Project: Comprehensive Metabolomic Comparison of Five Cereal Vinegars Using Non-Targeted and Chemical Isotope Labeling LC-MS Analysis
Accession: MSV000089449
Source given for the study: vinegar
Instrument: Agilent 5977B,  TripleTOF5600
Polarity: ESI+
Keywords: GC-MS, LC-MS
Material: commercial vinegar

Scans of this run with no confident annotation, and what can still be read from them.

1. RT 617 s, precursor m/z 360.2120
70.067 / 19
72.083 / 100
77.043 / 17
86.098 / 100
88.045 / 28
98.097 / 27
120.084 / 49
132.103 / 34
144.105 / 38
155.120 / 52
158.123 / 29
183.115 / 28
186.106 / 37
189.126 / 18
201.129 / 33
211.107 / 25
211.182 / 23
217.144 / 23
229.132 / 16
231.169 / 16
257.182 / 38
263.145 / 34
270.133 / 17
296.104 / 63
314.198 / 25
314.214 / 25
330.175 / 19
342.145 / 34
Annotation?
Ion formula C16H30N3O6+; adduct and structure open. A better scan would help confirm this. Much of the strong signal is not assigned to this ion.

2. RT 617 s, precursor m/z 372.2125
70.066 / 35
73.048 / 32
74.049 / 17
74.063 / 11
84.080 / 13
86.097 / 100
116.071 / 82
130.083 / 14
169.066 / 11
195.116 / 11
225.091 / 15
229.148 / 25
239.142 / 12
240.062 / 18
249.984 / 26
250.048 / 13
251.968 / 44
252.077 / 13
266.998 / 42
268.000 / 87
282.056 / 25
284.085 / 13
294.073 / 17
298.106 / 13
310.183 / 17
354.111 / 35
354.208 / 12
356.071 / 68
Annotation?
Best ion formula, uncertain: C17H30N3O6+.

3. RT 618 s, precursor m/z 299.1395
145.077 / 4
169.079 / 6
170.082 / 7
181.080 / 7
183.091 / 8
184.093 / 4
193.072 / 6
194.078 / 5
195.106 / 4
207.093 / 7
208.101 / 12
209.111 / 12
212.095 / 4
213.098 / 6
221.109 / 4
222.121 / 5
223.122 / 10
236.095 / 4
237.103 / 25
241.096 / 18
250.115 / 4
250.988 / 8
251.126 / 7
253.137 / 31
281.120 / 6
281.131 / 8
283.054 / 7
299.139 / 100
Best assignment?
Best ion formula, uncertain: C17H19N2O3+.

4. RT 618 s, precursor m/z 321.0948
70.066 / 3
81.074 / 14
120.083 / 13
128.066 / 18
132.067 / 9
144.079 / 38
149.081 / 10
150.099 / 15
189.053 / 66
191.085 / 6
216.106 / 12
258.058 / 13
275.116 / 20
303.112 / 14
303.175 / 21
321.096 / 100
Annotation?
Precursor loses C5H8O4 to 189.053. Small ions: 70.066 C4H8N+.

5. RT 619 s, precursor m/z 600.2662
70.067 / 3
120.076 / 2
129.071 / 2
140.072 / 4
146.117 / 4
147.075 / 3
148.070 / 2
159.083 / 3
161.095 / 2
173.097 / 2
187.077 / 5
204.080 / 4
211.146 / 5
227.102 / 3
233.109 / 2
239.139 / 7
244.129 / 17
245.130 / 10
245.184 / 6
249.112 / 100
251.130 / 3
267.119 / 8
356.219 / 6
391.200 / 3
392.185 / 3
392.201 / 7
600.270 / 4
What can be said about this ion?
[M+NH4]+ of C28H38O13; probably Lyoniresinol 9'-glucoside, COc1cc(C2c3c(cc(OC)c(O)c3OC)CC(CO)C2COC2OC(CO)C(O)C(O)C2O)cc(OC)c1O or a near isomer.
Possible structures for C28H38O13 [M+NH4]+ (probability): Lyoniresinol 9'-glucoside, COc1cc(C2c3c(cc(OC)c(O)c3OC)CC(CO)C2COC2OC(CO)C(O)C(O)C2O)cc(OC)c1O 0.77 | Lyoniresinol 9-glucoside, COc1cc(C2c3c(cc(OC)c(O)c3OC)CC(COC3OC(CO)C(O)C(O)C3O)C2CO)cc(OC)c1O 0.11 | none of these 0.12
Peak assignments: 249.112 C14H17O4+ | 267.119 C21H15+ | 600.270 precursor

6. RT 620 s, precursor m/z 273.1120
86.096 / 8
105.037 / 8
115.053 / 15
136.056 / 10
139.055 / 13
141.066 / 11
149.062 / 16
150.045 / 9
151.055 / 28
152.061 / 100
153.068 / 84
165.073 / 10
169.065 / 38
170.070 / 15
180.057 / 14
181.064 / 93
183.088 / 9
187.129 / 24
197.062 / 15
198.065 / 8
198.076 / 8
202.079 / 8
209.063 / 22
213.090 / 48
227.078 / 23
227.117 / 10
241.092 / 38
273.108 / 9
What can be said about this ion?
Small ions: 141.066 C6H9N2O2+, 86.096 C5H12N+.

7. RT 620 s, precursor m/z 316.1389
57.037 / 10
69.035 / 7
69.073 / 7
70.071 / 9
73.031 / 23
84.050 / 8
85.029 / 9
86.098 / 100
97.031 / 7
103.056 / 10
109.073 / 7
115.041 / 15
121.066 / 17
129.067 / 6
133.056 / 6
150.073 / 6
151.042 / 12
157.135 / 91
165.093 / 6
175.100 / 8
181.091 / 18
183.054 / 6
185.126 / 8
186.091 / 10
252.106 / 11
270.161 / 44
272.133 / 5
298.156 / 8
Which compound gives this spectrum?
Small ions: 157.135 C8H17N2O+, 121.066 C8H9O+, 103.056 C8H7+, 85.029 C4H5O2+.

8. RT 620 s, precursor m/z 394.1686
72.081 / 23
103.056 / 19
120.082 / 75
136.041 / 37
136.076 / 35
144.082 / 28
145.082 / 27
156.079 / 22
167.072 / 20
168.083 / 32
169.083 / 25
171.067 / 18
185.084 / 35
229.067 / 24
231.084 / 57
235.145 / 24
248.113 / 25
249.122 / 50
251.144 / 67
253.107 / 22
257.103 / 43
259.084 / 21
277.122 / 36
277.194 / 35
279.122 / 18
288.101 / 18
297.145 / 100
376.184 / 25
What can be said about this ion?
Precursor loses C6H10O4 to 248.113. Small ions: 144.082 C10H10N+, 120.082 C8H10N+, 72.081 C4H10N+.
